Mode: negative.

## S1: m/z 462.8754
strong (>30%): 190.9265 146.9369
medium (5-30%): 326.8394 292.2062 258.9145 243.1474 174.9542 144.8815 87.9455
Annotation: Likely inorganic or metal-containing ion. Confidence 0.80. Retention time: 11.4 min. Energy setting: 25.

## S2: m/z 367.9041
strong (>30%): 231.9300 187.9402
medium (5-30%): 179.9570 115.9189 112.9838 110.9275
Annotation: Likely inorganic or metal-containing ion. Confidence 0.80. Retention time: 11.4 min. Energy setting: 25.

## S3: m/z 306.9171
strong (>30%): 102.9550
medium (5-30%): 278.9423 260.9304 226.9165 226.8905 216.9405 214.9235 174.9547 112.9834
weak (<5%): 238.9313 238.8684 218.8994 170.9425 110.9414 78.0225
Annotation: Likely inorganic or metal-containing ion. Confidence 0.80. Retention time: 11.5 min. Energy setting: 25.

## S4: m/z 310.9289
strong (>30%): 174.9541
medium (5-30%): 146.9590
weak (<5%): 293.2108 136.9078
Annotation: Likely inorganic or metal-containing ion. Confidence 0.80. Retention time: 11.5 min. Energy setting: 25.

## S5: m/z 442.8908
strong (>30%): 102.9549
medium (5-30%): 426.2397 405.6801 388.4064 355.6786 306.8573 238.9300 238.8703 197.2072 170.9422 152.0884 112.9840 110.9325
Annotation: Likely inorganic or metal-containing ion. Confidence 0.80. Retention time: 11.5 min. Energy setting: 25.

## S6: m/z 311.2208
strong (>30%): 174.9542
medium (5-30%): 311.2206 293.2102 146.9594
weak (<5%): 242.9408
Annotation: Ion formula probably C18H31O4-. The call may need more than this one scan. Much of the strong signal is not assigned to this ion. The spectrum may be mixed. Retention time: 11.5 min. Energy setting: 25.

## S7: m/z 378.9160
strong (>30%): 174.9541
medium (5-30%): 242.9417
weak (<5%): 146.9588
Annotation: Likely inorganic or metal-containing ion. Confidence 0.80. Retention time: 11.5 min. Energy setting: 25.

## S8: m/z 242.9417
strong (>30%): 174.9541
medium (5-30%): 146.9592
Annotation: Likely inorganic or metal-containing ion. This scan alone may not settle the call. Confidence 0.78. Retention time: 11.5 min. Energy setting: 25.

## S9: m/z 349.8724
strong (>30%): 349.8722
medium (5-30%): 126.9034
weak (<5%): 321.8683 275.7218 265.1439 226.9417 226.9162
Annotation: Likely inorganic or metal-containing ion. Confidence 0.80. Retention time: 11.5 min. Energy setting: 25.

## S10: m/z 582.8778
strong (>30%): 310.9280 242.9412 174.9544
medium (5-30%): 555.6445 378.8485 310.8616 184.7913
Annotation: Likely inorganic or metal-containing ion. Confidence 0.80. Retention time: 11.5 min. Energy setting: 25.

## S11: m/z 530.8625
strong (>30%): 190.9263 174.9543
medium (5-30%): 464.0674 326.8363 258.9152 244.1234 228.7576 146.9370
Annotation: Likely inorganic or metal-containing ion. Confidence 0.80. Retention time: 11.5 min. Energy setting: 25.

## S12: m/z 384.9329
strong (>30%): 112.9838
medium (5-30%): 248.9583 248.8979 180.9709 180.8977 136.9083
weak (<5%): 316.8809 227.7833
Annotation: Likely inorganic or metal-containing ion. Confidence 0.80. Retention time: 11.5 min. Energy setting: 25.

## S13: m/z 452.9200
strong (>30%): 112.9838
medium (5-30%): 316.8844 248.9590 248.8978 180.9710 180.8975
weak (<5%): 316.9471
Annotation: Likely inorganic or metal-containing ion. Confidence 0.80. Retention time: 11.5 min. Energy setting: 25.

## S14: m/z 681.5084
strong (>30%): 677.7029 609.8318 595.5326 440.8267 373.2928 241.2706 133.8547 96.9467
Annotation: Likely inorganic or metal-containing ion. Confidence 0.65. Retention time: 11.5 min. Energy setting: 25.

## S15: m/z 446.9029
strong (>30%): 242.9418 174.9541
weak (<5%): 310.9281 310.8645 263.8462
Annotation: Likely inorganic or metal-containing ion. Confidence 0.80. Retention time: 11.5 min. Energy setting: 25.

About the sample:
Sample origin: Mus musculus
MS platform: Thermo Q Exactive Plus Orbitrap
Study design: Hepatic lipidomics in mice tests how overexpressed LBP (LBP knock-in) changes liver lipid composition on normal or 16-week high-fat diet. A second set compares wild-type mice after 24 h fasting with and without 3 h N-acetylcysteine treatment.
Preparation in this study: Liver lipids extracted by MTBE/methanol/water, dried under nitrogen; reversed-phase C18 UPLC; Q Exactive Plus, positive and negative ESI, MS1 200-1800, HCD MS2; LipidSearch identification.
Method: negative mode, reversed phase C18
Genotype: LBP overexpression knock-in (LBP KI/KI)
Treatment: high-fat diet
Time: 16 weeks
Material: liver
Dataset: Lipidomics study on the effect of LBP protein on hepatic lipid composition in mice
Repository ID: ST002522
